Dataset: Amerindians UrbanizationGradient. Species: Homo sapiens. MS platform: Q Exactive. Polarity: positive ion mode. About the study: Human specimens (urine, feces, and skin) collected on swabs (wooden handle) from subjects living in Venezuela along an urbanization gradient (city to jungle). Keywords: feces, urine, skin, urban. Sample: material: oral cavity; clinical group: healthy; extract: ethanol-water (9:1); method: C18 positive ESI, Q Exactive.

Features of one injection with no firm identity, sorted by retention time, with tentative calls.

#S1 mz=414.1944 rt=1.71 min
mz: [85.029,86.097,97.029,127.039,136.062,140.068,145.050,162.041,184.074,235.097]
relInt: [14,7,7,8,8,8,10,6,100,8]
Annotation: Small ions: 97.029 C5H5O2+, 86.097 C5H12N+, 85.029 C4H5O2+. No confident formula. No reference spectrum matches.

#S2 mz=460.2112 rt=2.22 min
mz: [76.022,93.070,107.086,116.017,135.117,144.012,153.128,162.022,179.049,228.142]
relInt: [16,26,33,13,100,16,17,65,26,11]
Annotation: Main product ions: 162.022 C5H8NO3S+, 135.117 C10H15+. C20H34N3O7S+; most likely C20H33N3O7S as [M+H]+. No structure assigned. Likely class: Carboxylic acids and derivatives.

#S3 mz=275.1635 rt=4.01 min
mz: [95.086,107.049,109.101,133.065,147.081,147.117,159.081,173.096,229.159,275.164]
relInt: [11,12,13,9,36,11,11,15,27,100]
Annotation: Neutral losses: CH2O2 to 229.159. Peaks explained: 229.159 C16H21O+, 173.096 C12H13O+, 147.081 C10H11O+. Tentatively Podocarpic acid, CC1(C(=O)O)CCCC2(C)c3cc(O)ccc3CCC12 (C17H22O3, [M+H]+).
Structure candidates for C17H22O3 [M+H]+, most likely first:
- 53% Podocarpic acid, CC1(C(=O)O)CCCC2(C)c3cc(O)ccc3CCC12
- 16% 13-Hydroxy-8,11,13-podocarpatrien-18-oic acid, CC1(C(=O)O)CCCC2(C)c3ccc(O)cc3CCC12
- 31% not listed

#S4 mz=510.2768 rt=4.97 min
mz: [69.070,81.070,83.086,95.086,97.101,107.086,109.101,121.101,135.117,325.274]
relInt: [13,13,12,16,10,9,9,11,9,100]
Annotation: Small ions: 97.101 C7H13+, 95.086 C7H11+, 83.086 C6H11+, 81.070 C6H9+, 69.070 C5H9+. Ranked ion formulas (unconfirmed): C30H41NO4P+ (96% of fragment height). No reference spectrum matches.

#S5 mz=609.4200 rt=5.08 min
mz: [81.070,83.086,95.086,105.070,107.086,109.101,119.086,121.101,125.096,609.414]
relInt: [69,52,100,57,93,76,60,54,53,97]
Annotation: Tentative composition C38H57O6+.

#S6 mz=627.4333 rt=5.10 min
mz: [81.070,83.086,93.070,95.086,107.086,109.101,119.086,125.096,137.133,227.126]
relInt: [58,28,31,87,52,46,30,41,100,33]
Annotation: Ranked ion formulas (unconfirmed): C31H63O12+ (95% of fragment height); C32H59N4O8+ (100% of fragment height). Top candidate: [M+H]+ of C31H62O12. Under C31H63O12+: main product ions: 137.133 C10H17+, 107.086 C8H11+, 95.086 C7H11+, 81.070 C6H9+. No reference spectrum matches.

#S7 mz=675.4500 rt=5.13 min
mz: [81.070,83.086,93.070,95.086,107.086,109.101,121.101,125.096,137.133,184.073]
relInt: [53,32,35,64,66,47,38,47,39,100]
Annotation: Small ions: 137.133 C10H17+, 109.101 C8H13+, 107.086 C8H11+, 95.086 C7H11+, 81.070 C6H9+. Ranked ion formulas (unconfirmed): C39H63O9+ (96% of fragment height). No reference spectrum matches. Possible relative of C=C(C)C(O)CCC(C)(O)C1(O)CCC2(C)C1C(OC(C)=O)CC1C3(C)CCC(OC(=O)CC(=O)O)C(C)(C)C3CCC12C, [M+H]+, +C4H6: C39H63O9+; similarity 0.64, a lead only.

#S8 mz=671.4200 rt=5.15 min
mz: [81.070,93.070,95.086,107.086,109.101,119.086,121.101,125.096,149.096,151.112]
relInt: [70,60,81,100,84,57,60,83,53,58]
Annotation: Ranked ion formulas (unconfirmed): C32H63O14+ (100% of fragment height). Top candidate: [M+H]+ of C32H62O14. Under C32H63O14+: assigned ions: 109.101 C8H13+, 107.086 C8H11+, 95.086 C7H11+. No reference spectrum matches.
